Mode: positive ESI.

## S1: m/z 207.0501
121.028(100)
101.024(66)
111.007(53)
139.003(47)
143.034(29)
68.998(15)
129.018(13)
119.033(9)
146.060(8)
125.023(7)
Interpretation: Likely formula C7H10O7 ([M+H]+, ion C7H11O7+). Confidence 0.99. Eluted at 0.5 min.
Fragment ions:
- 143.034 C6H7O4+ loss of CH2O2 + H2O
- 129.018 C5H5O4+ loss of C2H6O3
- 125.023 C6H5O3+ loss of CH6O4
- 119.033 C4H7O4+ loss of C3H4O3
- 111.007 C5H3O3+ loss of C2H8O4
- 101.024 C4H5O3+
- 68.998 C3HO2+
Chance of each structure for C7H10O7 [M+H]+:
- 2-hydroxy-2-(2-methoxy-2-oxoethyl)butanedioic acid, COC(=O)CC(O)(CC(=O)O)C(=O)O, p=14%
- other, p=86%

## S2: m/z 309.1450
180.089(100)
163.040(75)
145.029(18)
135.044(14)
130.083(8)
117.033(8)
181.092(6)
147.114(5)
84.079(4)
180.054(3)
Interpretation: [M+H]+ of C15H20N2O5; best candidate, uncertain: Caffeoyl lysine, NC(CCCCNC(=O)C=Cc1ccc(O)c(O)c1)C(=O)O. Confidence 0.56. Eluted at 0.6 min.
Fragment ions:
- 180.089 C9H12N2O2+•
- 163.040 C9H7O3+
- 145.029 C9H5O2+
- 135.044 C8H7O2+
- 117.033 C8H5O+
Chance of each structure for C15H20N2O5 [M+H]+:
- Caffeoyl lysine, NC(CCCCNC(=O)C=Cc1ccc(O)c(O)c1)C(=O)O, p=56%
- NCCCCC(NC(=O)C=Cc1ccc(O)c(O)c1)C(=O)O (in silico), p=8%
- other, p=36%

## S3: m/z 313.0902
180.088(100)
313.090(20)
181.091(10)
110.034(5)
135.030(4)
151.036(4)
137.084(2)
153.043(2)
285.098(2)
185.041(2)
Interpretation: The ion is C12H18NaO8+. Another ion of the same compound would help confirm this. Some main peaks are unassigned, so the spectrum may be mixed. Eluted at 0.7 min.

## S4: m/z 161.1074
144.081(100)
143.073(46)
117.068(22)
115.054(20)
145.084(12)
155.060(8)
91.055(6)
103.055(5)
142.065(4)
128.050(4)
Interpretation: Likely Tryptamine, NCCc1c[nH]c2ccccc12 (C10H12N2, [M+H]+). Likely class: Indoles and derivatives. Confidence 0.83. Eluted at 1.2 min.
Fragment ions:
- 144.081 C10H10N+ loss of NH3
- 143.073 C10H9N+•
- 115.054 C9H7+ loss of CH6N2
- 103.055 C8H7+ loss of C2H6N2
- 91.055 C7H7+ loss of C3H6N2
Chance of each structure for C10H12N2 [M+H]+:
- Tryptamine, NCCc1c[nH]c2ccccc12, p=83%
- other, p=17%

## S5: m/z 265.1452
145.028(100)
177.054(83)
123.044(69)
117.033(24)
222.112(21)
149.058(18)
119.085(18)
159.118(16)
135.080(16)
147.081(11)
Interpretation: Likely formula C15H20O4 ([M+H]+, ion C15H21O4+). Confidence 0.73. Eluted at 1.9 min.
Fragment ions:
- 177.054 C10H9O3+ loss of C5H12O
- 147.081 C10H11O+
- 145.028 C9H5O2+
- 135.080 C9H11O+
- 123.044 C7H7O2+
- 119.085 C9H11+
- 117.033 C8H5O+

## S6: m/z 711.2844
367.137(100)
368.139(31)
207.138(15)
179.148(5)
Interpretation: Tentative composition C32H48NaO16+. Confidence 0.90. Eluted at 3.0 min.
Fragment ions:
- 367.137 C16H24NaO8+
- 207.138 C13H19O2+

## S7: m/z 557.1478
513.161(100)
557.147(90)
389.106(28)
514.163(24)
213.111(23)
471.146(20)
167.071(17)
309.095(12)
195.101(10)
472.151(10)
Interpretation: Likely formula C22H30O15 ([M+Na]+, ion C22H30NaO15+). Eluted at 3.1 min.

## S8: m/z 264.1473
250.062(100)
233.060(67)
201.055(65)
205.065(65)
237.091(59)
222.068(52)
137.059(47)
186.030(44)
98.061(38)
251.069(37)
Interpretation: Not annotated. Eluted at 3.2 min.

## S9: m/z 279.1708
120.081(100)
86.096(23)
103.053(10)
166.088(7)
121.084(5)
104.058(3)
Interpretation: [M+H]+ of C15H22N2O3; a weak lead is H-Phe-Leu-OH, CC(C)CC(NC(=O)C(N)Cc1ccccc1)C(=O)O or something close to it. Likely class: Carboxylic acids and derivatives. Confidence 0.55. Eluted at 3.5 min.
Fragment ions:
- 120.081 C8H10N+
- 86.096 C5H12N+

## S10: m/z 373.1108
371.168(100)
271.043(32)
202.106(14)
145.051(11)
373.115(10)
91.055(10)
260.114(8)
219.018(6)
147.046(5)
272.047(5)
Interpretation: Low-mass fragments fit 145.051 C7H5N4+, 91.055 C7H7+. Eluted at 3.5 min.

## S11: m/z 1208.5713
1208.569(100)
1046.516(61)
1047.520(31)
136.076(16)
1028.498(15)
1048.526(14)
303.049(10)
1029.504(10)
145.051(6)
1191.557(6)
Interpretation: Neutral losses: C6H10O5 to 1046.516. Low-mass fragments fit 145.051 C7H5N4+, 136.076 C8H10NO+. Possible markers: 136.076 (tyrosine immonium). Eluted at 3.7 min.

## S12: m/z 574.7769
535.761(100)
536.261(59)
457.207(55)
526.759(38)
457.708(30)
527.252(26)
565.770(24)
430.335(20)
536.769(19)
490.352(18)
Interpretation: Not annotated. Eluted at 4.1 min.

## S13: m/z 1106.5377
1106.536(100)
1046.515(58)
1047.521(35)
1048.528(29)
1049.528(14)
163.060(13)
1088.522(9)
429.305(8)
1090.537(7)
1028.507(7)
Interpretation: Neutral losses: C2H4O2 to 1046.515. Low-mass fragments fit 163.060 C6H11O5+. Possible markers: 163.060 (hexose oxonium). Eluted at 4.2 min.

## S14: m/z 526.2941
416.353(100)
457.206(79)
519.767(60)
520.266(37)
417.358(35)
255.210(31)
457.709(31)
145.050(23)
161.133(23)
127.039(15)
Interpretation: Low-mass fragments fit 145.050 C6H9O4+, 127.039 C6H7O3+. Eluted at 4.3 min.

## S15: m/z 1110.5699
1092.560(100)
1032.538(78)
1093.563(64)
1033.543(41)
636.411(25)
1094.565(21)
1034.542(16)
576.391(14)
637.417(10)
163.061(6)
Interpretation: Neutral losses: H2O to 1092.560. Low-mass fragments fit 163.061 C6H11O5+. Eluted at 4.3 min.

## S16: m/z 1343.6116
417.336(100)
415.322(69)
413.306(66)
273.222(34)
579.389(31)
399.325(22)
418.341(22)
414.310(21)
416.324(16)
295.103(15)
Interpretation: No annotation. Eluted at 4.4 min.

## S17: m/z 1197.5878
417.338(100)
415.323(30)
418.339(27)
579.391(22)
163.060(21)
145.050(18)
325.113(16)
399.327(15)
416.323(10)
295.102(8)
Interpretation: The ion is C56H93O27+. Eluted at 4.4 min.

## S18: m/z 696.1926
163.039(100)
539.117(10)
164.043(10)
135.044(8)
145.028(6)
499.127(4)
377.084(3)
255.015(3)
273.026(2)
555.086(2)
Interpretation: [M+NH4]+ of C34H30O15; probably 3,4,5-tricaffeoylquinic acid, O=C(C=Cc1ccc(O)c(O)c1)OC1CC(O)(C(=O)O)CC(OC(=O)C=Cc2ccc(O)c(O)c2)C1OC(=O)C=Cc1ccc(O)c(O)c1 or a near isomer. Likely class: Organooxygen compounds. Confidence 0.89. Eluted at 4.6 min.
Fragment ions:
- 539.117 C27H23O12+
- 163.039 C9H7O3+
- 145.028 C9H5O2+
- 135.044 C8H7O2+
Chance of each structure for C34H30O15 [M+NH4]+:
- 3,4,5-tricaffeoylquinic acid, O=C(C=Cc1ccc(O)c(O)c1)OC1CC(O)(C(=O)O)CC(OC(=O)C=Cc2ccc(O)c(O)c2)C1OC(=O)C=Cc1ccc(O)c(O)c1, p=24%
- 1,3,5-Tricaffeoylquinic acid, O=C(C=Cc1ccc(O)c(O)c1)OC1CC(OC(=O)C=Cc2ccc(O)c(O)c2)(C(=O)O)CC(OC(=O)C=Cc2ccc(O)c(O)c2)C1O, p=14%
- O=C(C=Cc1ccc(O)c(O)c1)OC1CCC(O)(C(=O)O)C(OC(=O)C=Cc2ccc(O)c(O)c2)C1OC(=O)C=Cc1ccc(O)c(O)c1, p=12%
- O=C(C=Cc1ccc(O)c(O)c1)OC1CC(O)(C(=O)O)CC(OC(=O)C=Cc2ccc(O)c(O)c2)C1C(=O)OC=Cc1ccc(O)c(O)c1, p=10%
- O=C(C=Cc1ccc(O)c(O)c1)OC1CC(OC(=O)C=Cc2ccc(O)c(O)c2)(C(=O)O)CC(O)C1OC(=O)C=Cc1ccc(O)c(O)c1, p=4%
- other, p=36%

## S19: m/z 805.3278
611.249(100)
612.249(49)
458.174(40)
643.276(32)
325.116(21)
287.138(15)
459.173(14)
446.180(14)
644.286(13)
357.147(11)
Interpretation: [M+H]+ of C41H48N4O13; a weak lead is Ep-PxB-5, C=CC1=C(C)C(=Cc2[nH]c(C3c4[nH]c(Cc5[nH]c(C=O)c(C)c5CCOC5OC(CO)C(O)C(O)C5O)c(C)c4C(=O)C3C(=O)OC)c(CCC(=O)O)c2C)NC1=O or something close to it. Likely class: Tetrapyrroles and derivatives. Confidence 0.57. Eluted at 5.0 min.
Fragment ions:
- 644.286 C37H42NO9+
- 643.276 C35H39N4O8+
- 459.173 C18H27N4O10+
- 446.180 C23H28NO8+
- 357.147 C22H19N3O2+•
- 325.116 C15H19NO7+•
Chance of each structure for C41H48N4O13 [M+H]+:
- Ep-PxB-5, C=CC1=C(C)C(=Cc2[nH]c(C3c4[nH]c(Cc5[nH]c(C=O)c(C)c5CCOC5OC(CO)C(O)C(O)C5O)c(C)c4C(=O)C3C(=O)OC)c(CCC(=O)O)c2C)NC1=O, p=57%
- C=CC1=C(C)C(=Cc2[nH]c(C3c4[nH]c(Cc5[nH]c(C=O)c(C)c5CCO)c(C)c4C(=O)C3C(=O)OC)c(CCC(=O)OC3OC(CO)C(O)C(O)C3O)c2C)NC1=O (in silico), p=3%
- other, p=40%

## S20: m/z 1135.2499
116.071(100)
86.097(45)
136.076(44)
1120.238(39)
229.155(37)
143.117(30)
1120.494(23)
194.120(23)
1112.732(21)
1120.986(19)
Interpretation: Low-mass fragments fit 136.076 C8H10NO+, 116.071 C5H10NO2+, 86.097 C5H12N+. Possible markers: 136.076 (tyrosine immonium), 86.097 (leucine or isoleucine immonium). Eluted at 5.1 min.

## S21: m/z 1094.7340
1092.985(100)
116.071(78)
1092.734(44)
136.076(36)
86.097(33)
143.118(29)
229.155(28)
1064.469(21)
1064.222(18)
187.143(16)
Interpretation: Low-mass fragments fit 143.118 C7H15N2O+, 136.076 C8H10NO+, 116.071 C5H10NO2+, 86.097 C5H12N+. Possible markers: 136.076 (tyrosine immonium), 86.097 (leucine or isoleucine immonium). Eluted at 5.3 min.

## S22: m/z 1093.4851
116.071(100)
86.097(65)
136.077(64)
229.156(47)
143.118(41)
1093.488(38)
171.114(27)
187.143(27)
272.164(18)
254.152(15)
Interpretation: Low-mass fragments fit 143.118 C7H15N2O+, 116.071 C5H10NO2+. Eluted at 5.5 min.

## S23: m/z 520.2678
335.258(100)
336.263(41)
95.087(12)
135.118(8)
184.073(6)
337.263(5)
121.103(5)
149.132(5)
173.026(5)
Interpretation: Tentative composition C24H43NO9P+. Likely class: Glycerophospholipids. Confidence 0.88. Eluted at 6.2 min.
Fragment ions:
- 335.258 C21H35O3+
- 184.073 C5H15NO4P+
- 149.132 C11H17+
- 135.118 C10H15+

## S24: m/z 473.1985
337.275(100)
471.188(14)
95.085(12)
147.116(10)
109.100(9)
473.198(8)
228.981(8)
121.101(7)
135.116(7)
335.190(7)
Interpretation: Low-mass fragments fit 147.116 C11H15+, 121.101 C9H13+, 95.085 C7H11+. Eluted at 6.7 min.

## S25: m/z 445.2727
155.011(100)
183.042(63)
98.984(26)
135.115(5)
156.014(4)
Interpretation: Tentative composition C23H42O6P+. Another ion of the same compound would help confirm this. Confidence 0.55. Eluted at 7.4 min.
Fragment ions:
- 183.042 C5H12O5P+
- 155.011 C3H8O5P+
- 98.984 H4O4P+

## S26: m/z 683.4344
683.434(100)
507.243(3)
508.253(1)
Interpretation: Tentative composition C35H64NaO11+. Another ion of the same compound would help confirm this. Eluted at 7.6 min.

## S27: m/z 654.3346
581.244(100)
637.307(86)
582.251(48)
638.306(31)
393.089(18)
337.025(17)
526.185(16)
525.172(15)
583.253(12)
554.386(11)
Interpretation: Formula candidates: C29H52NO15+ 0.67; C42H44N3O4+ 0.09. If right, neutral C29H48O15, [M+NH4]+. If C29H52NO15+: assigned ions: 637.307 C29H49O15+, 581.244 C25H41O15+, 393.089 C11H21O15+, 337.025 C7H13O15+. Neutral losses: NH3 to 637.307. Eluted at 8.8 min.

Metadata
Species: Solanum lycopersicum
Instrument: maXis
Study design: Tomato samples from different sources (grocery store, farmer's market, home garden), product types (fresh, canned, sundried) and ripening days were profiled by untargeted LC-MS/MS for a food metabolomics class. The design allows comparison of storage time and product type.
Organic: yes
Material: tomato fruit
Method: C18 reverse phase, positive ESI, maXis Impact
Setting: Grocery Store
Strain: cherry tomato
Extract: ethanol-water (19:1)
Treatment: fresh
Time: day 0
Title: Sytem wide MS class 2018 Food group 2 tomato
